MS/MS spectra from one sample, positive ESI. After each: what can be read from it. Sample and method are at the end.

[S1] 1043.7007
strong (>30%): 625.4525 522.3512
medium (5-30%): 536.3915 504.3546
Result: Best ion formula, uncertain: C52H105N2O14P2+. A better scan would help confirm this. Much of the strong signal is not assigned to this ion. Retention time: 461 s.

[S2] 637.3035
strong (>30%): 581.2427 [C29H43O8P2+ (C4H8 lost)] 525.1807 [C25H35O8P2+]
medium (5-30%): 637.3060 [C33H51O8P2+ (precursor)] 582.2460 526.1841 469.1180 [C21H27O8P2+] 393.0867 [C15H23O8P2+] 337.0239 [C11H15O8P2+]
Result: Best ion formula, uncertain: C33H51O8P2+. Retention time: 463 s.
Structure candidates for C33H50O8P2 [M+H]+, most likely first: 0.47 CC(C)(C)c1ccc(OP2(=O)OCC3(CO2)COP(=O)(Oc2ccc(C(C)(C)C)cc2C(C)(C)C)OC3)c(C(C)(C)C)c1; 0.53 not listed

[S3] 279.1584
strong (>30%): 149.0232 [C8H5O3+]
medium (5-30%): 262.2243 261.2210 244.2140
Result: Ion C16H23O4+, likely [M+H]+ of C16H22O4; structure open. Retention time: 470 s.
Structure candidates for C16H22O4 [M+H]+, most likely first: 0.30 Dibutyl phthalate, CCCCOC(=O)c1ccccc1C(=O)OCCCC; 0.07 Diisobutyl phthalate, CC(C)COC(=O)c1ccccc1C(=O)OCC(C)C; 0.05 MEHP, CCCCC(CC)COC(=O)c1ccccc1C(=O)O; 0.58 not listed

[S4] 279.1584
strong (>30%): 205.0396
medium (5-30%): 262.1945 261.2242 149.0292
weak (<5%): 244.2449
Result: Best ion formula, uncertain: C16H23O4+. A better scan would help confirm this. Much of the strong signal is not assigned to this ion. Retention time: 470 s.

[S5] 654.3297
strong (>30%): 637.3076 [C33H51O8P2+ (NH3 lost)] 581.2421 [C29H43O8P2+ (C4H11N lost)]
medium (5-30%): 615.1561 525.1793 [C25H35O8P2+] 502.4179 464.8947 393.0853 [C15H23O8P2+] 346.2233 243.0979 165.8037 157.0710 108.0798
weak (<5%): 270.2025
Result: Best ion formula, uncertain: C33H54NO8P2+. Retention time: 478 s.
Structure candidates for C33H50O8P2 [M+NH4]+, most likely first: 0.33 CC(C)(C)c1ccc(OP2(=O)OCC3(CO2)COP(=O)(Oc2ccc(C(C)(C)C)cc2C(C)(C)C)OC3)c(C(C)(C)C)c1; 0.67 not listed

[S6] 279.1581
strong (>30%): 149.0232 [C8H5O3+]
medium (5-30%): 262.2240 261.2214
weak (<5%): 244.2138
Result: Ion C16H23O4+, likely [M+H]+ of C16H22O4; structure open. Retention time: 478 s.
Structure candidates for C16H22O4 [M+H]+, most likely first: 0.30 Dibutyl phthalate, CCCCOC(=O)c1ccccc1C(=O)OCCCC; 0.07 Diisobutyl phthalate, CC(C)COC(=O)c1ccccc1C(=O)OCC(C)C; 0.05 MEHP, CCCCC(CC)COC(=O)c1ccccc1C(=O)O; 0.58 not listed

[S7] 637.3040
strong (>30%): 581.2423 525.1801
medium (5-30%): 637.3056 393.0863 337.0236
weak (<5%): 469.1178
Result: Losses from the precursor: C4H8 to 581.2423. Candidate ion formulas, none certain: C29H49O15+, score 0.82. If right, neutral C29H48O15, [M+H]+. If C29H49O15+: fragments: 581.2423 C25H41O15+, 525.1801 C21H33O15+, 469.1178 C17H25O15+, 393.0863 C11H21O15+, 337.0236 C7H13O15+. Retention time: 483 s.

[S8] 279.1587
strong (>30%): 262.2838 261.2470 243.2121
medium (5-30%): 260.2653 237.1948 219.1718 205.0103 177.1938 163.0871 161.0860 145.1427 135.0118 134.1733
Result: Best ion formula, uncertain: C16H23O4+. A better scan would help confirm this. Much of the strong signal is not assigned to this ion. Retention time: 489 s.

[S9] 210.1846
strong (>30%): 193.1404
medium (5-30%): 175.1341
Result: Ion formula C13H24NO+; adduct and structure open. A better scan would help confirm this. Much of the strong signal is not assigned to this ion. Retention time: 500 s.

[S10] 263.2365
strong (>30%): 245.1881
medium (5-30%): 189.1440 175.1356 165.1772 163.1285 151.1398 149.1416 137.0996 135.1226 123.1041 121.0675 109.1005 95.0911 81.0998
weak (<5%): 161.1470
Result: Ion formula C18H31O+; adduct and structure open. A better scan would help confirm this. Much of the strong signal is not assigned to this ion. Retention time: 501 s.

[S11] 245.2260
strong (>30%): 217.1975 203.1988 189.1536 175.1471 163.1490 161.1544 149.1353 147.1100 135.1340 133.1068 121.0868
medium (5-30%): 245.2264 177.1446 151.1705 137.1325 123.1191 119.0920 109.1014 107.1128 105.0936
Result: Ion formula C18H29+; adduct and structure open. May be an in-source fragment. Much of the strong signal is not assigned to this ion. Retention time: 502 s.

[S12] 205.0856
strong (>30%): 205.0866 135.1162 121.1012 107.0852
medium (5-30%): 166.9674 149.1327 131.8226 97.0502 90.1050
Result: Ion formula C12H13O3+; adduct and structure open. A better scan would help confirm this. Retention time: 503 s.

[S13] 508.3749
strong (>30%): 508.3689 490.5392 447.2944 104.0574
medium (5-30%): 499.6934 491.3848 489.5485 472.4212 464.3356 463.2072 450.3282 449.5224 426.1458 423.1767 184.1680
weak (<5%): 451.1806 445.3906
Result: Best ion formula, uncertain: C26H55NO6P+. A better scan would help confirm this. Much of the strong signal is not assigned to this ion. Retention time: 506 s.

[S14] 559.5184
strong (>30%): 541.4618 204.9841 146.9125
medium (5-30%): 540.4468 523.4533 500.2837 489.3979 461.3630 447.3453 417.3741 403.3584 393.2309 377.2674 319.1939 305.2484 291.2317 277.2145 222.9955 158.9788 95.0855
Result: Best ion formula, uncertain: C36H67N2O2+. A better scan would help confirm this. Retention time: 510 s.

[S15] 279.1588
strong (>30%): 149.0233 [C8H5O3+]
Result: Ion C16H23O4+, likely [M+H]+ of C16H22O4; structure open. Retention time: 513 s.
Structure candidates for C16H22O4 [M+H]+, most likely first: 0.30 Dibutyl phthalate, CCCCOC(=O)c1ccccc1C(=O)OCCCC; 0.07 Diisobutyl phthalate, CC(C)COC(=O)c1ccccc1C(=O)OCC(C)C; 0.05 MEHP, CCCCC(CC)COC(=O)c1ccccc1C(=O)O; 0.58 not listed

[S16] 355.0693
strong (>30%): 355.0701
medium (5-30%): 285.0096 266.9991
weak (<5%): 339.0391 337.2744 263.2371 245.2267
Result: Reads as siloxane background ion. Retention time: 515 s.

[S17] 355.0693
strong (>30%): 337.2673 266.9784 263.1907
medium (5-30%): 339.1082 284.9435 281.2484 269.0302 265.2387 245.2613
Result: Reads as inorganic or metal-containing ion. A better scan would help confirm this. Retention time: 515 s.

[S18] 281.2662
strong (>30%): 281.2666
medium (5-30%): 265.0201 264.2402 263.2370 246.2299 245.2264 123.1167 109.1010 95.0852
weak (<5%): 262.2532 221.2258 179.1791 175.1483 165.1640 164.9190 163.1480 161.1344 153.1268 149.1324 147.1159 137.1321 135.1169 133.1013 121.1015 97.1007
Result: Ion formula C18H34NO+; adduct and structure open. What was isolated is the M+1 isotope of that ion. Retention time: 523 s.

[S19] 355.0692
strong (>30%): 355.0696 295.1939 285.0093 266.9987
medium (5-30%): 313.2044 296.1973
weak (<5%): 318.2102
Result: Reads as siloxane background ion. Retention time: 526 s.

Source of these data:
Species: Homo sapiens
Material: plasma
Method: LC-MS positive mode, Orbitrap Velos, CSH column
Extract: modified Folch chloroform/methanol
Study: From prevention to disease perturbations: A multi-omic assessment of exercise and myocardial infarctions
